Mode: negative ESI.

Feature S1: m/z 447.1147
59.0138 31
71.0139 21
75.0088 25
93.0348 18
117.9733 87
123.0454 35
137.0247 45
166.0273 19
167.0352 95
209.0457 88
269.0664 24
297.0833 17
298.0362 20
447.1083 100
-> Fragments with one fitting formula: 123.0454 C7H7O2-, 93.0348 C6H5O-, 75.0088 C2H3O3-, 71.0139 C3H3O2-, 59.0138 C2H3O2-. CE 27.5.

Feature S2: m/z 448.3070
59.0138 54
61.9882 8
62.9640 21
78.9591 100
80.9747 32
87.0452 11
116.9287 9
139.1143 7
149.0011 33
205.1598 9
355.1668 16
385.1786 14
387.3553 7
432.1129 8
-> Tentative composition C26H42NO5-. Some main peaks are unassigned, so the spectrum may be mixed. CE 27.5.

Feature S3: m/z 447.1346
62.9641 1
78.9591 43 O3P-
96.9696 3 H2O4P-
149.0011 20 C4H6O4P-
158.9252 2
179.0121 2 C5H8O5P-
205.1601 1
242.0830 3
243.0671 2 C14H11O4-
270.0769 7
271.0616 6
431.1027 3 C18H25O8P2-
447.1347 100 C19H29O8P2- precursor
-> Tentative composition C19H29O8P2-. Confidence 0.57. CE 27.5.
Candidates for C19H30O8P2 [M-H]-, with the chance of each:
47% CC(C)(C)c1ccc(OP2(=O)OCC3(COP(=O)(O)OC3)CO2)c(C(C)(C)C)c1
53% not listed

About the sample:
Species named by the depositors: Scutellaria barbata
Instrument: Q Exactive
Title: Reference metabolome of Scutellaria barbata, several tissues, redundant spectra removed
